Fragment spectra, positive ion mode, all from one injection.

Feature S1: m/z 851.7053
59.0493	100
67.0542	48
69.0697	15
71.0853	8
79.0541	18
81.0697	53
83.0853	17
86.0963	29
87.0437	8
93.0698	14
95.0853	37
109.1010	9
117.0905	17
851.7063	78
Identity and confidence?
Low-mass fragments fit 117.0905 C6H13O2+, 109.1010 C8H13+, 95.0853 C7H11+, 93.0698 C7H9+, 87.0437 C4H7O2+, 86.0963 C5H12N+, 83.0853 C6H11+, 81.0697 C6H9+, 79.0541 C6H7+, 71.0853 C5H11+, 69.0697 C5H9+, 67.0542 C5H7+, 59.0493 C3H7O+. tR 260 s.

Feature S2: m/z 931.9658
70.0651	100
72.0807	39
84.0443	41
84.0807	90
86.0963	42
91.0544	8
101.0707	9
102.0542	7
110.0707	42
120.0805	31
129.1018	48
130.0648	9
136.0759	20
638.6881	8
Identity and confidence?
Low-mass fragments fit 136.0759 C8H10NO+, 130.0648 C9H8N+, 129.1018 C6H13N2O+, 120.0805 C8H10N+, 110.0707 C5H8N3+, 102.0542 C4H8NO2+, 101.0707 C4H9N2O+, 91.0544 C7H7+, 86.0963 C5H12N+, 84.0807 C5H10N+, 84.0443 C4H6NO+, 72.0807 C4H10N+, 70.0651 C4H8N+. Often a marker: 136.0759 (tyrosine immonium), 120.0805 (phenylalanine immonium), 110.0707 (histidine immonium); isomers are possible. tR 365 s.

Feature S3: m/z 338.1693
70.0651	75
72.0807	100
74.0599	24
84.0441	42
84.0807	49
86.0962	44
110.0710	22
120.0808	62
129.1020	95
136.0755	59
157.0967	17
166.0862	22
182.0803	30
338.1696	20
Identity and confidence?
[M+H]+ of C16H23N3O5; a weak lead is Val-Gly-Tyr, CC(C)C(N)C(=O)NCC(=O)NC(Cc1ccc(O)cc1)C(=O)O or something close to it. tR 105 s.
Structure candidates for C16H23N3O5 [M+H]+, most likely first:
  0.34 Val-Gly-Tyr, CC(C)C(N)C(=O)NCC(=O)NC(Cc1ccc(O)cc1)C(=O)O
  0.08 Gly-Val-Tyr, CC(C)C(NC(=O)CN)C(=O)NC(Cc1ccc(O)cc1)C(=O)O
  0.58 not listed
Peak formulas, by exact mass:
  70.0651 C4H8N+
  72.0807 C4H10N+
  74.0599 C3H8NO+
  84.0441 C4H6NO+
  84.0807 C5H10N+
  86.0962 C5H12N+
  110.0710 C5H8N3+
  120.0808 C8H10N+
  129.1020 C6H13N2O+
  136.0755 C8H10NO+
  157.0967 C7H13N2O2+
  166.0862 C9H12NO2+
  182.0803 C9H12NO3+
  338.1696 C16H24N3O5+ (precursor)

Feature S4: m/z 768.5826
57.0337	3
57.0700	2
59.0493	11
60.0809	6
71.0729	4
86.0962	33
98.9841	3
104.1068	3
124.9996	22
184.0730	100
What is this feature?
Low-mass fragments fit 86.0962 C5H12N+, 60.0809 C3H10N+, 59.0493 C3H7O+. tR 238 s.

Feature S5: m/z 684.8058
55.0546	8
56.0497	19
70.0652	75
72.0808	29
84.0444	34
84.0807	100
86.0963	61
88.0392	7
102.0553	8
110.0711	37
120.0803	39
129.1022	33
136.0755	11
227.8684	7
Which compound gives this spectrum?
Low-mass fragments fit 136.0755 C8H10NO+, 129.1022 C6H13N2O+, 120.0803 C8H10N+, 110.0711 C5H8N3+, 102.0553 C4H8NO2+, 88.0392 C3H6NO2+, 86.0963 C5H12N+, 84.0807 C5H10N+, 84.0444 C4H6NO+, 72.0808 C4H10N+, 70.0652 C4H8N+, 56.0497 C3H6N+, 55.0546 C4H7+. Often a marker: 120.0803 (phenylalanine immonium), 110.0711 (histidine immonium), 86.0963 (leucine or isoleucine immonium); isomers are possible. tR 356 s.

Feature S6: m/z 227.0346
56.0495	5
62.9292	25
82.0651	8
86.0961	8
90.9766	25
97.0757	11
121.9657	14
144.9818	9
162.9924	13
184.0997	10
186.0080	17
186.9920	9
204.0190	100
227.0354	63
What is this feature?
Low-mass fragments fit 82.0651 C5H8N+. tR 303 s.

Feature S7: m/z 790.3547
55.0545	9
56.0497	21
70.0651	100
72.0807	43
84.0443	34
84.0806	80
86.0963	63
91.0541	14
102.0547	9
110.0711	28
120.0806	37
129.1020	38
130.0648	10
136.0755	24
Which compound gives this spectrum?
Low-mass fragments fit 136.0755 C8H10NO+, 130.0648 C9H8N+, 129.1020 C6H13N2O+, 120.0806 C8H10N+, 110.0711 C5H8N3+, 102.0547 C4H8NO2+, 91.0541 C7H7+, 86.0963 C5H12N+, 84.0806 C5H10N+, 84.0443 C4H6NO+, 72.0807 C4H10N+, 70.0651 C4H8N+, 56.0497 C3H6N+, 55.0545 C4H7+. Often a marker: 136.0755 (tyrosine immonium), 120.0806 (phenylalanine immonium), 110.0711 (histidine immonium); isomers are possible. tR 154 s.

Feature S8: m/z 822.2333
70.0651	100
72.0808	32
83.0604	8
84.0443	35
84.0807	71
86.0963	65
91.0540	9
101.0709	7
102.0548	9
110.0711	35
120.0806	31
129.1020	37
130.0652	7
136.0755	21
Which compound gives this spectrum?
Low-mass fragments fit 136.0755 C8H10NO+, 130.0652 C9H8N+, 129.1020 C6H13N2O+, 120.0806 C8H10N+, 110.0711 C5H8N3+, 102.0548 C4H8NO2+, 101.0709 C4H9N2O+, 91.0540 C7H7+, 86.0963 C5H12N+, 84.0807 C5H10N+, 84.0443 C4H6NO+, 83.0604 C4H7N2+, 72.0808 C4H10N+, 70.0651 C4H8N+. Often a marker: 136.0755 (tyrosine immonium), 120.0806 (phenylalanine immonium), 110.0711 (histidine immonium); isomers are possible. tR 352 s.

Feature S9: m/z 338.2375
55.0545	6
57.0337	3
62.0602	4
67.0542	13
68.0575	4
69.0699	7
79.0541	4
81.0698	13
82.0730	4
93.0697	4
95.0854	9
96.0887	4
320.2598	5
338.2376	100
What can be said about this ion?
Low-mass fragments fit 95.0854 C7H11+, 93.0697 C7H9+, 81.0698 C6H9+, 79.0541 C6H7+, 69.0699 C5H9+, 67.0542 C5H7+, 62.0602 C2H8NO+, 57.0337 C3H5O+, 55.0545 C4H7+. tR 172 s.

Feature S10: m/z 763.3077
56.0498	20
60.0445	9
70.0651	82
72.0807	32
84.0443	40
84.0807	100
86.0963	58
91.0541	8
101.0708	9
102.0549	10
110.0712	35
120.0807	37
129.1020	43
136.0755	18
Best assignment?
Low-mass fragments fit 136.0755 C8H10NO+, 129.1020 C6H13N2O+, 120.0807 C8H10N+, 110.0712 C5H8N3+, 102.0549 C4H8NO2+, 101.0708 C4H9N2O+, 91.0541 C7H7+, 86.0963 C5H12N+, 84.0807 C5H10N+, 84.0443 C4H6NO+, 72.0807 C4H10N+, 70.0651 C4H8N+, 60.0445 C2H6NO+, 56.0498 C3H6N+. Often a marker: 136.0755 (tyrosine immonium), 120.0807 (phenylalanine immonium), 110.0712 (histidine immonium); isomers are possible. tR 357 s.

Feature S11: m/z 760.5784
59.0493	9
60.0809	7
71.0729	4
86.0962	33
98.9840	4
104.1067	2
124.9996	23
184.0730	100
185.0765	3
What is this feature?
Low-mass fragments fit 86.0962 C5H12N+, 60.0809 C3H10N+, 59.0493 C3H7O+. tR 227 s.

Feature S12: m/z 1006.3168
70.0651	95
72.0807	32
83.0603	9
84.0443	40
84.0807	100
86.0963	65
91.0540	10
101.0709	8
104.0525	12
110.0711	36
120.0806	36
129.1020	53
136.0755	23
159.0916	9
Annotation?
Low-mass fragments fit 159.0916 C10H11N2+, 136.0755 C8H10NO+, 129.1020 C6H13N2O+, 120.0806 C8H10N+, 110.0711 C5H8N3+, 101.0709 C4H9N2O+, 91.0540 C7H7+, 86.0963 C5H12N+, 84.0807 C5H10N+, 84.0443 C4H6NO+, 83.0603 C4H7N2+, 72.0807 C4H10N+, 70.0651 C4H8N+. Often a marker: 136.0755 (tyrosine immonium), 120.0806 (phenylalanine immonium), 110.0711 (histidine immonium); isomers are possible. tR 359 s.

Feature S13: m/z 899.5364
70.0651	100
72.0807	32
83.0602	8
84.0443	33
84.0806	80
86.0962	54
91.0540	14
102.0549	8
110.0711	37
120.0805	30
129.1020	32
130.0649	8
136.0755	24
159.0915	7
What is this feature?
Low-mass fragments fit 159.0915 C10H11N2+, 136.0755 C8H10NO+, 130.0649 C9H8N+, 129.1020 C6H13N2O+, 120.0805 C8H10N+, 110.0711 C5H8N3+, 102.0549 C4H8NO2+, 91.0540 C7H7+, 86.0962 C5H12N+, 84.0806 C5H10N+, 84.0443 C4H6NO+, 83.0602 C4H7N2+, 72.0807 C4H10N+, 70.0651 C4H8N+. Often a marker: 136.0755 (tyrosine immonium), 120.0805 (phenylalanine immonium), 110.0711 (histidine immonium); isomers are possible. tR 149 s.

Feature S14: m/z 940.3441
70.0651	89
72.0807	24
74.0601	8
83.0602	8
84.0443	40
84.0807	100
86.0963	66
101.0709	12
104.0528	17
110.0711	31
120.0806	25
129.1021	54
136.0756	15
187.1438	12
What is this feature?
Low-mass fragments fit 136.0756 C8H10NO+, 129.1021 C6H13N2O+, 120.0806 C8H10N+, 110.0711 C5H8N3+, 101.0709 C4H9N2O+, 86.0963 C5H12N+, 84.0807 C5H10N+, 84.0443 C4H6NO+, 83.0602 C4H7N2+, 74.0601 C3H8NO+, 72.0807 C4H10N+, 70.0651 C4H8N+. Often a marker: 136.0756 (tyrosine immonium), 120.0806 (phenylalanine immonium), 110.0711 (histidine immonium); isomers are possible. tR 356 s.

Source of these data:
Sample origin: Mus musculus
Instrument: Q Exactive
Time: 12 days
Stomach position: right
Health: Chagas disease (infected)
Material: stomach tissue
Method: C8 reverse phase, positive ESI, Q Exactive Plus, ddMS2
Project: Mice GIMap Stomach Positive
